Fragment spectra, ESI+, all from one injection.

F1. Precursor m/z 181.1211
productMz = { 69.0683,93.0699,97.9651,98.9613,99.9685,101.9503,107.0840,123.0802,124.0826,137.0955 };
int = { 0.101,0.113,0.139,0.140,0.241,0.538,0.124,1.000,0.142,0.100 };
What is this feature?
Small ions: 93.0699 C7H9+. Observed at 14.5 min.

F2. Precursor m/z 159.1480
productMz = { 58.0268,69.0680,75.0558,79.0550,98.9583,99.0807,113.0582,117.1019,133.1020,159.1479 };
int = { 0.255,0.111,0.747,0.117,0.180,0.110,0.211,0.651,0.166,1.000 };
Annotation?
Small ions: 117.1019 C5H13N2O+, 99.0807 C6H11O+, 75.0558 C2H7N2O+. Observed at 14.4 min.

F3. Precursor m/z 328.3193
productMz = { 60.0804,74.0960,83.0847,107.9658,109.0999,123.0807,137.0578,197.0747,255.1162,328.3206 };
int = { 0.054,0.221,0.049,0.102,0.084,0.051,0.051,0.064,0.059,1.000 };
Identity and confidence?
Small ions: 123.0807 C8H11O+, 83.0847 C6H11+, 74.0960 C4H12N+, 60.0804 C3H10N+. Observed at 14.5 min.

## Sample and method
Study organism: Homo sapiens
Mass spectrometer: 6545 Q-TOF LC/MS
Project: Metabolomics Workbench ST001610 - GNPS Control (DMSO 0.1%; v/v) and 10 uM DRB18 treated A549 lung cancer cells in vitro for 48 hours
